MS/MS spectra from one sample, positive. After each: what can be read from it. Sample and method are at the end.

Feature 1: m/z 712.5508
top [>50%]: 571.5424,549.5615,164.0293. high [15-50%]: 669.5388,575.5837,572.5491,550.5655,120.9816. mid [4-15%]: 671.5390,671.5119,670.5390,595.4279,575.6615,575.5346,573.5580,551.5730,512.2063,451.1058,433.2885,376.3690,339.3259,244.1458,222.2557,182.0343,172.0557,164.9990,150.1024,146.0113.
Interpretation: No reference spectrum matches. No formula scored well. Mass differences fit C2H2O to 670.5390, HNCO to 669.5388. tR 857 s.

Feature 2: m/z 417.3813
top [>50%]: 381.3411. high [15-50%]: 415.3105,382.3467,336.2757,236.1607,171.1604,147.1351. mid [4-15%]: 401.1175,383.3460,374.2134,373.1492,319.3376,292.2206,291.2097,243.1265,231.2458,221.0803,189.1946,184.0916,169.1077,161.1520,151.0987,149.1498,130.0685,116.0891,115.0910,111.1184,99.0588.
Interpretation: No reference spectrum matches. No formula scored well. By mass alone: 161.1520 C9H21O2+, 111.1184 C8H15+. tR 719 s.

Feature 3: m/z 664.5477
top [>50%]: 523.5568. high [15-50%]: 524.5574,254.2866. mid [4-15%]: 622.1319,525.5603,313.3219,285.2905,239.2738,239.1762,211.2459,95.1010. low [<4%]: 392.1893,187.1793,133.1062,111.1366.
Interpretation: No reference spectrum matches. Candidate ion formulas, none certain: C35H74N3O8+ (66% of fragment height). tR 686 s.

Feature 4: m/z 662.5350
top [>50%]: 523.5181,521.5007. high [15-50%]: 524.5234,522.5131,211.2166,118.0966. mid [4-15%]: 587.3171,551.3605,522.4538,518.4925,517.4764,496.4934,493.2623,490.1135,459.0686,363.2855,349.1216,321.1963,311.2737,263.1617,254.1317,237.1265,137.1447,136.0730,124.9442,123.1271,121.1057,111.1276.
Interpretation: Tentative composition C40H72NO6+. Confidence 0.57. tR 1154 s.
Assigned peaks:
m/z 523.5181 C38H67+
m/z 522.4538 C32H60NO4+
m/z 518.4925 C34H64NO2+
m/z 517.4764 C38H61+
m/z 496.4934 C35H62N+
m/z 363.2855 C23H39O3+
m/z 311.2737 C23H35+
m/z 263.1617 C16H23O3+
m/z 237.1265 C17H17O+

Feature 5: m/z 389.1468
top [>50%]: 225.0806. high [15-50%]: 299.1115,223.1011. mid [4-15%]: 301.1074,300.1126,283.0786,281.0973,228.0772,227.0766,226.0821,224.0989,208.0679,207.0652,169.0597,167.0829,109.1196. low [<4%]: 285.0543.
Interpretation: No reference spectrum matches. Candidate ion formulas, none certain: C18H21N4O6+ (91% of fragment height). tR 674 s.

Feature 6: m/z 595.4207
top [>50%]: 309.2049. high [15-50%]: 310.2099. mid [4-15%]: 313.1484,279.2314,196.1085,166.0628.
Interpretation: Tentative composition C32H60NaO8+. A better scan would help confirm this. Confidence 0.74. tR 589 s.

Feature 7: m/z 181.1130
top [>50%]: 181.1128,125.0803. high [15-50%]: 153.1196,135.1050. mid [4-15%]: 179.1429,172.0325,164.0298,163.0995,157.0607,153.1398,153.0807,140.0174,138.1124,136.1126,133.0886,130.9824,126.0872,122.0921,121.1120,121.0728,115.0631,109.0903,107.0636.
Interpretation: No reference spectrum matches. No formula scored well. tR 540 s.

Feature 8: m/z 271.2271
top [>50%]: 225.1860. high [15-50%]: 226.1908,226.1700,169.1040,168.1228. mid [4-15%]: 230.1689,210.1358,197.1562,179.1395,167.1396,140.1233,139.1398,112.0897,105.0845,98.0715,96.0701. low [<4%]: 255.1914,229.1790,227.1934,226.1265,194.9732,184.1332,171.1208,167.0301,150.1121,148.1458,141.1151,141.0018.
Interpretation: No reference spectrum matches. No formula scored well. Mass differences fit C2H7N to 226.1700, C2H6O to 225.1860. tR 809 s.

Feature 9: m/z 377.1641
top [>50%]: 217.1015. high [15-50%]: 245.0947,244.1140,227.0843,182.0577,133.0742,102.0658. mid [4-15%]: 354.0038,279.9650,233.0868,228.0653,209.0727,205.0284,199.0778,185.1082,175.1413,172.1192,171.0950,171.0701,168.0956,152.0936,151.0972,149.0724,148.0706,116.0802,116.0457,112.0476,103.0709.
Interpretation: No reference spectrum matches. Candidate ion formulas, none certain: C18H25N4O3S+ (89% of fragment height). By mass alone: 116.0802 C4H10N3O+. tR 152 s.

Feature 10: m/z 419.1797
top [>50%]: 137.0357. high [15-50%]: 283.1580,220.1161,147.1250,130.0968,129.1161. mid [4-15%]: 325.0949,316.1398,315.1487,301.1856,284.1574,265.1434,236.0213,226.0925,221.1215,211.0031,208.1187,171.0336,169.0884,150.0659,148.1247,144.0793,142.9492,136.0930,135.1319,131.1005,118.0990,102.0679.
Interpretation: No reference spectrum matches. No formula scored well. By mass alone: 147.1250 C5H15N4O+, 118.0990 C4H12N3O+. tR 600 s.

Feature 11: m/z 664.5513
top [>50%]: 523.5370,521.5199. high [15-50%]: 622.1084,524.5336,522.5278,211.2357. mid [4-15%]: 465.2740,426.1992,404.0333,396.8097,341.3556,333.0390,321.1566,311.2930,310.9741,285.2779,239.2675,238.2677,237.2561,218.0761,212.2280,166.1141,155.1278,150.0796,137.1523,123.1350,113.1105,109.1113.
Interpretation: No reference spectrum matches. Candidate ion formulas, none certain: C40H74NO6+ (56% of fragment height). Mass differences fit C2H8NO4P to 523.5370. tR 1153 s.

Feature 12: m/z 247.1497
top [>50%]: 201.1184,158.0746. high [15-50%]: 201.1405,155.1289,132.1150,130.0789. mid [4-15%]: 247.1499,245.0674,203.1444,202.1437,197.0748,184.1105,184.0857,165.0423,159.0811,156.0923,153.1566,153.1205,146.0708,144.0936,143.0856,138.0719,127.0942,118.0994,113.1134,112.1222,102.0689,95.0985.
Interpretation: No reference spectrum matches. Candidate ion formulas, none certain: C11H23N2O2S+ (55% of fragment height). By mass alone: 118.0994 C4H12N3O+. tR 511 s.

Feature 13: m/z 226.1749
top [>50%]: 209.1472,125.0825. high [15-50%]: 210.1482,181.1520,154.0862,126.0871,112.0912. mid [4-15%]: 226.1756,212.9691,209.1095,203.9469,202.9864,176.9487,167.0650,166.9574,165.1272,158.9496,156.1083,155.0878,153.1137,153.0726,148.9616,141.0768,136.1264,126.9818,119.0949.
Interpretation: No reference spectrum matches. No formula scored well. Mass differences fit NH3 to 209.1472, CH3NO to 181.1520. tR 197 s.

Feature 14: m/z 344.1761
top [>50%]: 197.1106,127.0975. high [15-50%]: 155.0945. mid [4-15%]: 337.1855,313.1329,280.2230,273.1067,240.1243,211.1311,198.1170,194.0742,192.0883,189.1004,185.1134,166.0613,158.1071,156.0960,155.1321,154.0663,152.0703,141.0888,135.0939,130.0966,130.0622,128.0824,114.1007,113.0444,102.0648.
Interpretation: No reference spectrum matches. No formula scored well. Mass differences fit C6H10O4 to 198.1170. By mass alone: 114.1007 C5H12N3+. tR 543 s.

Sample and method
Study organism: Colostethus panamansis
Acquired on: maXis
Study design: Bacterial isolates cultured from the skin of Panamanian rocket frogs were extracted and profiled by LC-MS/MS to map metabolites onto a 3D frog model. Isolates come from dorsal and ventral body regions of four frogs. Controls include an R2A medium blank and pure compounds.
This injection: medium: R2A broth; extract: ethyl acetate; setting: dorsal skin
Project: 3D molecular cartography of the Panamanian rocket frog Colostethus panamansis (Dendrobatidae)
Keywords: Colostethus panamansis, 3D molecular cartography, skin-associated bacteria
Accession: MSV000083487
